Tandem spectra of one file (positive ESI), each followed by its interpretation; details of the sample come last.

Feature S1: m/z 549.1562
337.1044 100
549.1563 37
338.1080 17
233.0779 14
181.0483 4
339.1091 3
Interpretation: [M+Na]+ of C24H30O13; a weak lead is COc1cc(C(=O)OCC2OC(Oc3cc(OC)c(OC)c(OC)c3)C(O)C(O)C2O)cc(OC)c1O or something close to it. Another ion of the same compound would help confirm this. (p = 0.52). It comes off at 224 s.
Peaks:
m/z 549.1563 C24H30NaO13+ precursor
m/z 337.1044 C18H18NaO5+
m/z 233.0779 C11H14NaO4+

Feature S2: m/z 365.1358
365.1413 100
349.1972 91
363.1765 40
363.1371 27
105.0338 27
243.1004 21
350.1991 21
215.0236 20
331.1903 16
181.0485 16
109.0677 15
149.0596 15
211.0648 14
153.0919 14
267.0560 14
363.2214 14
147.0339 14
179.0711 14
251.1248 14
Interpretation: Best ion formula, uncertain: C20H22NaO5+. A better scan would help confirm this. It comes off at 227 s.

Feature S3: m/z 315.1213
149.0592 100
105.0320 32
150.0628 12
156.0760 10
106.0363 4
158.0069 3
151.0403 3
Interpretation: [M+H]+ of C18H18O5, probably Diethylene glycol dibenzoate, O=C(OCCOCCOC(=O)c1ccccc1)c1ccccc1. A better scan would help confirm this. (p = 0.81). It comes off at 231 s.
Peaks:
m/z 149.0592 C9H9O2+ (loss of C9H10O3)
m/z 105.0320 C7H5O+ benzoyl
Ranked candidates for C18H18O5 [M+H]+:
Diethylene glycol dibenzoate, O=C(OCCOCCOC(=O)c1ccccc1)c1ccccc1: 81%
something else: 19%

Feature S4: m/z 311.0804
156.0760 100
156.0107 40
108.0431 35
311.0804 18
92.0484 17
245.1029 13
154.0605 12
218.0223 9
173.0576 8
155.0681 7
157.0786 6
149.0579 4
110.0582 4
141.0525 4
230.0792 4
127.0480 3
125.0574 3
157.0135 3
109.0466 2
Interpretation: [M+H]+ of C12H14N4O4S, probably Sulfadimethoxine, COc1cc(NS(=O)(=O)c2ccc(N)cc2)nc(OC)n1. Likely class: Benzene and substituted derivatives. (p = 0.79). It comes off at 232 s.
Peaks:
m/z 311.0804 C12H15N4O4S+ precursor
m/z 245.1029 C12H13N4O2+ (loss of H2O2S)
m/z 173.0576 C6H9N2O4+ (loss of C6H6N2S)
m/z 156.0760 C6H10N3O2+ (loss of C6H5NO2S)
m/z 156.0107 C6H6NO2S+ (loss of C6H9N3O2)
m/z 154.0605 C6H8N3O2+ (loss of C6H7NO2S)
m/z 92.0484 C6H6N+
Ranked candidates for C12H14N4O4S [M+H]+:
Sulfadimethoxine, COc1cc(NS(=O)(=O)c2ccc(N)cc2)nc(OC)n1: 79%
sulphamoprine, COc1cc(OC)nc(NS(=O)(=O)c2ccc(N)cc2)n1: 9%
Sulfadoxine, COc1ncnc(NS(=O)(=O)c2ccc(N)cc2)c1OC: 5%
something else: 7%

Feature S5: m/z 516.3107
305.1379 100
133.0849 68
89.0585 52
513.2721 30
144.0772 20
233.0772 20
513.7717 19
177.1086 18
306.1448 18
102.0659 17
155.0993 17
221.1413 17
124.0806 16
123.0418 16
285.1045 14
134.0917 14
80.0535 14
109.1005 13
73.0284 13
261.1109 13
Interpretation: Best ion formula, uncertain: C26H46NO9+. A better scan would help confirm this. It comes off at 237 s.

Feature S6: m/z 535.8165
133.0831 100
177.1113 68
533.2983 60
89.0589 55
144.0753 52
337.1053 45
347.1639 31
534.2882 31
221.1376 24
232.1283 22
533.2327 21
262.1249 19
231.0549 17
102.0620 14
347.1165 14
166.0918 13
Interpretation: Fragments with one fitting formula: 144.0753 C5H10N3O2+, 89.0589 C4H9O2+. It comes off at 237 s.

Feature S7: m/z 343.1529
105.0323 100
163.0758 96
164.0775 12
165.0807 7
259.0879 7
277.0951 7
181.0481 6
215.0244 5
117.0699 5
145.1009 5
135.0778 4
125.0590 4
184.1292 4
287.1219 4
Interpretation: Tentatively Di(propylene glycol) dibenzoate, CC(COCC(C)OC(=O)c1ccccc1)OC(=O)c1ccccc1 (C20H22O5, [M+H]+). Likely class: Benzene and substituted derivatives. (p = 0.59). It comes off at 239 s.
Peaks:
m/z 181.0481 C9H9O4+ (loss of C11H14O)
m/z 163.0758 C10H11O2+ (loss of C10H12O3)
m/z 145.1009 C11H13+ (loss of C9H10O5)
m/z 125.0590 C7H9O2+
m/z 117.0699 C9H9+
m/z 105.0323 C7H5O+
Ranked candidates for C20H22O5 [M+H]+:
Di(propylene glycol) dibenzoate, CC(COCC(C)OC(=O)c1ccccc1)OC(=O)c1ccccc1: 59%
2-(2-benzoyloxypropoxy)propyl benzoate, CC(COC(=O)c1ccccc1)OCC(C)OC(=O)c1ccccc1: 11%
3-(3-benzoyloxypropoxy)propyl benzoate, O=C(OCCCOCCCOC(=O)c1ccccc1)c1ccccc1: 10%
2-(1-benzoyloxypropan-2-yloxy)propyl benzoate, CC(COC(=O)c1ccccc1)OC(C)COC(=O)c1ccccc1: 9%
something else: 11%

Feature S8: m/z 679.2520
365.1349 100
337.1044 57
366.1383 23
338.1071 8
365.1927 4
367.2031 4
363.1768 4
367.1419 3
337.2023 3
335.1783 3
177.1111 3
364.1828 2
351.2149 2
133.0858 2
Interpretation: Ranked ion formulas (unconfirmed): C40H39O10+ (score 0.15, explains 95%). It comes off at 252 s.

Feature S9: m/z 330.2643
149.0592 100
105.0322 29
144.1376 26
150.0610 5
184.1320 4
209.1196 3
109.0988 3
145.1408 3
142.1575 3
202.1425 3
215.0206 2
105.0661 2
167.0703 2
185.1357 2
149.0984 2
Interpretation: Best ion formula, uncertain: C18H36NO4+. (p = 0.50). It comes off at 266 s.
Peaks:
m/z 184.1320 C10H18NO2+ (loss of C8H18O2)
m/z 149.0592 C9H9O2+ (loss of C9H27NO2)
m/z 144.1376 C8H18NO+ (loss of C10H18O3)
m/z 105.0322 C7H5O+

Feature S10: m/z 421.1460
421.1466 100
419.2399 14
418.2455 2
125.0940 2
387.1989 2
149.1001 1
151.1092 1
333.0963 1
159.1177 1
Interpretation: Best ion formula, uncertain: C19H26NaO9+. A better scan would help confirm this. It comes off at 268 s.

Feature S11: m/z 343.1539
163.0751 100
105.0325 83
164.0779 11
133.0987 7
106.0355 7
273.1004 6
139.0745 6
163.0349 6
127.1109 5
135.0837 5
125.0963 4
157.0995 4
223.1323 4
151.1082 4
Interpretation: Tentatively Di(propylene glycol) dibenzoate, CC(COCC(C)OC(=O)c1ccccc1)OC(=O)c1ccccc1 (C20H22O5, [M+H]+). Likely class: Benzene and substituted derivatives. (p = 0.59). It comes off at 268 s.
Peaks:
m/z 223.1323 C13H19O3+ (loss of C7H4O2)
m/z 163.0751 C10H11O2+ (loss of C10H12O3)
m/z 139.0745 C8H11O2+
m/z 127.1109 C8H15O+
m/z 125.0963 C8H13O+
m/z 105.0325 C7H5O+
Ranked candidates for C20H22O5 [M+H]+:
Di(propylene glycol) dibenzoate, CC(COCC(C)OC(=O)c1ccccc1)OC(=O)c1ccccc1: 59%
2-(2-benzoyloxypropoxy)propyl benzoate, CC(COC(=O)c1ccccc1)OCC(C)OC(=O)c1ccccc1: 11%
3-(3-benzoyloxypropoxy)propyl benzoate, O=C(OCCCOCCCOC(=O)c1ccccc1)c1ccccc1: 10%
2-(1-benzoyloxypropan-2-yloxy)propyl benzoate, CC(COC(=O)c1ccccc1)OC(C)COC(=O)c1ccccc1: 9%
something else: 11%

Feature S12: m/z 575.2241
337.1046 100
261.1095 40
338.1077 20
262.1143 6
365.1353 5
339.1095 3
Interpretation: Best ion formula, uncertain: C31H36NaO9+. (p = 0.60). It comes off at 271 s.

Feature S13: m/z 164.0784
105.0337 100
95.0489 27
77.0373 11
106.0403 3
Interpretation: The ion is C10H11O2+. The selected precursor is its M+1 isotope peak. (p = 0.97). It comes off at 273 s.

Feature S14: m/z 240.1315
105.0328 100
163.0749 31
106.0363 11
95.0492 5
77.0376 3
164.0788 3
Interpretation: Likely formula C13H18O4 ([M+H]+, ion C13H19O4+). Likely class: Benzene and substituted derivatives. The selected precursor is its M+1 isotope peak. (p = 0.93). It comes off at 278 s.

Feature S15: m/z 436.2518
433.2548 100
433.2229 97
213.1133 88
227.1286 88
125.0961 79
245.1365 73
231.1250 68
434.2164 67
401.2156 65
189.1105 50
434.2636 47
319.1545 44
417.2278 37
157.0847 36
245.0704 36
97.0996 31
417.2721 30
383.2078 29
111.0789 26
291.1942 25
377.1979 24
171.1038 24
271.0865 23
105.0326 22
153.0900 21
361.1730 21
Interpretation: The ion is C20H38NO9+. (p = 0.97). It comes off at 280 s.
Peaks:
m/z 401.2156 C20H33O8+ (loss of H2O + NH3)
m/z 383.2078 C20H31O7+ (loss of 2 H2O + NH3)
m/z 319.1545 C18H23O5+ (loss of C2H15NO4)
m/z 291.1942 C18H27O3+ (loss of C2H11NO6)
m/z 245.1365 C12H21O5+ (loss of C8H17NO4)
m/z 231.1250 C11H19O5+
m/z 227.1286 C12H19O4+
m/z 213.1133 C11H17O4+
m/z 189.1105 C9H17O4+
m/z 157.0847 C8H13O3+
m/z 153.0900 C9H13O2+
m/z 125.0961 C8H13O+
m/z 111.0789 C7H11O+
m/z 105.0326 C7H5O+
m/z 97.0996 C7H13+

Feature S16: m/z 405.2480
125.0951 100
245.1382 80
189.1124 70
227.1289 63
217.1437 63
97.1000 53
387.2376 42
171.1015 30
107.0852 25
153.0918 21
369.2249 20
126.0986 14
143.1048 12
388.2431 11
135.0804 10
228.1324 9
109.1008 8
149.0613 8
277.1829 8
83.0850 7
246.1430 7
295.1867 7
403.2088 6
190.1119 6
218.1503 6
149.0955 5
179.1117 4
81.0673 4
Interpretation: Best ion formula, uncertain: C20H37O8+. It comes off at 281 s.
Peaks:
m/z 387.2376 C20H35O7+ (loss of H2O)
m/z 369.2249 C20H33O6+ (loss of 2 H2O)
m/z 277.1829 C17H25O3+ (loss of C3H12O5)
m/z 245.1382 C12H21O5+ (loss of C8H16O3)
m/z 227.1289 C12H19O4+ (loss of C8H18O4)
m/z 217.1437 C11H21O4+ (loss of C9H16O4)
m/z 189.1124 C9H17O4+
m/z 171.1015 C9H15O3+
m/z 153.0918 C9H13O2+
m/z 149.0955 C10H13O+
m/z 149.0613 C9H9O2+
m/z 135.0804 C9H11O+
m/z 125.0951 C8H13O+
m/z 109.1008 C8H13+
m/z 107.0852 C8H11+
m/z 97.1000 C7H13+
m/z 83.0850 C6H11+

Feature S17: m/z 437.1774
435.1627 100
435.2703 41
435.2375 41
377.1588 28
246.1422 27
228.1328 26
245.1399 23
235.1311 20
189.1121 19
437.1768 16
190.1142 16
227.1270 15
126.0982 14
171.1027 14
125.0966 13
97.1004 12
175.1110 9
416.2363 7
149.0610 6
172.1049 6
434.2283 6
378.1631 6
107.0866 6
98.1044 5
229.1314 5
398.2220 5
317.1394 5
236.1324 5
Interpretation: Likely formula C20H30O9 ([M+Na]+, ion C20H30NaO9+). It comes off at 288 s.

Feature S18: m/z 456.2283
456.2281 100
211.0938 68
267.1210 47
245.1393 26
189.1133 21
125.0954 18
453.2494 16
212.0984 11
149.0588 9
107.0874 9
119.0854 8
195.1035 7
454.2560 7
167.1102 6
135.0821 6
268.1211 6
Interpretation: Best ion formula, uncertain: C21H36NaO9+. It comes off at 290 s.

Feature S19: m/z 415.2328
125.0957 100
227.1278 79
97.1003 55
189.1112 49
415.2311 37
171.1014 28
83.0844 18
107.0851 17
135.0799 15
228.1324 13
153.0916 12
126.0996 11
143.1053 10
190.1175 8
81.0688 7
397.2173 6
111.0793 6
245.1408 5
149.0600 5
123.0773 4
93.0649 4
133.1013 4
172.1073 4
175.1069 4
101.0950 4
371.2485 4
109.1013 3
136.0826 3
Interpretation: Best ion formula, uncertain: C21H35O8+. (p = 0.67). It comes off at 292 s.
Peaks:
m/z 415.2311 C21H35O8+ precursor
m/z 245.1408 C12H21O5+ (loss of C9H14O3)
m/z 227.1278 C12H19O4+ (loss of C9H16O4)
m/z 189.1112 C9H17O4+
m/z 171.1014 C9H15O3+
m/z 153.0916 C9H13O2+
m/z 149.0600 C9H9O2+
m/z 143.1053 C8H15O2+
m/z 135.0799 C9H11O+
m/z 133.1013 C10H13+
m/z 125.0957 C8H13O+
m/z 111.0793 C7H11O+
m/z 107.0851 C8H11+
m/z 97.1003 C7H13+
m/z 83.0844 C6H11+
m/z 81.0688 C6H9+

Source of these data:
Organism or sample type: Homo sapiens
Acquired on: maXis
Preparation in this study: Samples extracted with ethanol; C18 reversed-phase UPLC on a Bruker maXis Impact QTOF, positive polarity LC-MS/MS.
Study design: Untargeted metabolomics of late preterm infants sampled at three body sites: skin, oral cavity and stool. The design compares the metabolite profiles of the body sites, with solvent and swab blanks and standard mixes as controls.
Clinical group: healthy late preterm infant
Material: skin swab
Method: C18 RP-UPLC maXis Impact positive mode
